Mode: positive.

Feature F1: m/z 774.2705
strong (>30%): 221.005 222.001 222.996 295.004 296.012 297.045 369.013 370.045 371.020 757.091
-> Likely siloxane background ion. A better scan would help confirm this. tR 23.8 min.

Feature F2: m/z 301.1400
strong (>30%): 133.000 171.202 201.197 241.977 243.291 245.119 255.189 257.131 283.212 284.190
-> Tentative composition C16H22NaO4+. A better scan would help confirm this. tR 23.9 min.

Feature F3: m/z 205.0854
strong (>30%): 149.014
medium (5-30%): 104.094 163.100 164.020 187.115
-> Composition C12H13O3+; not identified further. A better scan would help confirm this. Some main peaks are unassigned, so the spectrum may be mixed. tR 23.6 min.

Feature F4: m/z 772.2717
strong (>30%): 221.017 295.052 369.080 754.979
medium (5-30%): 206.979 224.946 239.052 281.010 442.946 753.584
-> Likely siloxane background ion. A better scan would help confirm this. tR 23.8 min.

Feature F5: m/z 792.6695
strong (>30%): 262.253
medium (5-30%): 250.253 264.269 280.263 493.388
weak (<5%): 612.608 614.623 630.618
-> Fragments: 280.263 C18H34NO+, 262.253 C18H32N+. A weak lead: HexCer 42:2;O2, C48H91NO8, [M+H-H2O]+. tR 23.7 min.

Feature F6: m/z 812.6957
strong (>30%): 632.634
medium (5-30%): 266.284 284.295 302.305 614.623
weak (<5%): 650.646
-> A weak lead: HexCer 42:1;O2, C48H93NO8, [M+H]+. tR 23.7 min.

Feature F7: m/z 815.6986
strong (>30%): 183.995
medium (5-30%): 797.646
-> Tentative composition C47H96N2O6P+. A better scan would help confirm this. tR 23.6 min.

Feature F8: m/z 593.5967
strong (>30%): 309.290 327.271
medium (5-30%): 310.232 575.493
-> Likely CCCCCCCCCCCCCCCCCC(=O)NCCNC(=O)CCCCCCCCCCCCCCCCC or a close isomer (C38H76N2O2, [M+H]+). A better scan would help confirm this. tR 23.9 min.
Ranked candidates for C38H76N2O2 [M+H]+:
CCCCCCCCCCCCCCCCCC(=O)NCCNC(=O)CCCCCCCCCCCCCCCCC (71%)
other (29%)

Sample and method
Species: Homo sapiens
MS platform: LTQ Velos ETD
Sample: clinical group: undiagnosed disease patient or family member; method: lipidomics LC-MS/MS positive mode; material: cerebrospinal fluid
Data set: Undiagnosed Disease Network Study Results, CSF lipidomics and metabolomics
Keywords: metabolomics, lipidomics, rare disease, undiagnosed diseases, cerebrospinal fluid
